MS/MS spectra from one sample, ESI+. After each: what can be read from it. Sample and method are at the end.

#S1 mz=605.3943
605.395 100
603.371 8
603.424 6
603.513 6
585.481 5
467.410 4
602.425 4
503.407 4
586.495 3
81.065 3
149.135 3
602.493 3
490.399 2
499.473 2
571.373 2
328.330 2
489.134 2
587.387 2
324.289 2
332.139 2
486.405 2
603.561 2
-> No confident match or formula. Elutes at 667 s.

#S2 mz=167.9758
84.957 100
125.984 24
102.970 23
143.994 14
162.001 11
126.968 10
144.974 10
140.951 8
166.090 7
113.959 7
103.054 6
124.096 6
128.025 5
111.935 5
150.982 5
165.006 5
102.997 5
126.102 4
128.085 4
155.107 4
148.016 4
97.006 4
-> Reads as inorganic or metal-containing ion. A better scan would help confirm this. (p = 0.78). Elutes at 900 s.

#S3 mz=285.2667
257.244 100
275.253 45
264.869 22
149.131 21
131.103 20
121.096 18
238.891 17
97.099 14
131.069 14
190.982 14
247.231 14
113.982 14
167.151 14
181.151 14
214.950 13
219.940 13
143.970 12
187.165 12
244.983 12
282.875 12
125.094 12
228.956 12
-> No annotation. Elutes at 901 s.

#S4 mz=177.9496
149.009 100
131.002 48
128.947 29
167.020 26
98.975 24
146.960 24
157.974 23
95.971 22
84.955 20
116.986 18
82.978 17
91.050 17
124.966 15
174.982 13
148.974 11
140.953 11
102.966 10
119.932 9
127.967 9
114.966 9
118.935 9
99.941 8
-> Reads as inorganic or metal-containing ion. (p = 0.65). Elutes at 899 s.

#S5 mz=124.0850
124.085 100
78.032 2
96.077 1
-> Best ion formula, uncertain: C4H11N3Na+. A better scan would help confirm this. Elutes at 815 s.

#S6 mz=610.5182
264.269 100 C18H34N+
592.510 90 C40H66NO2+ (loss of H2O)
593.511 35
265.271 21
501.467 17 C34H61O2+ (loss of C6H7NO)
282.280 15
607.469 10
589.522 9
571.504 8 C38H67O3+ (loss of C2HN)
574.504 8
148.119 7
119.081 7
252.265 7
283.283 7
318.300 7 C18H40NO3+
483.458 6
572.513 6
608.535 6
520.481 6
149.130 5
187.148 5 C14H19+
197.129 5
-> Likely the lipid Cer 40:7;O2 (C40H67NO3, [M+H]+). (p = 0.75). Elutes at 781 s.

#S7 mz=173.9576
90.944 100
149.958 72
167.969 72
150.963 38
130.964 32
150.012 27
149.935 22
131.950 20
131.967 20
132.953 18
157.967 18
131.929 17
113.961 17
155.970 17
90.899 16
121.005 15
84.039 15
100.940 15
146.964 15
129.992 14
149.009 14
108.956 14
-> Reads as inorganic or metal-containing ion. (p = 0.65). Elutes at 901 s.

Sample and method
Species: Mus musculus
Acquired on: maXis
Preparation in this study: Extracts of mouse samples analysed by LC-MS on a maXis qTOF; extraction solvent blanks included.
Genotype: Iga knockout
Model: MUP-uPA
Dataset: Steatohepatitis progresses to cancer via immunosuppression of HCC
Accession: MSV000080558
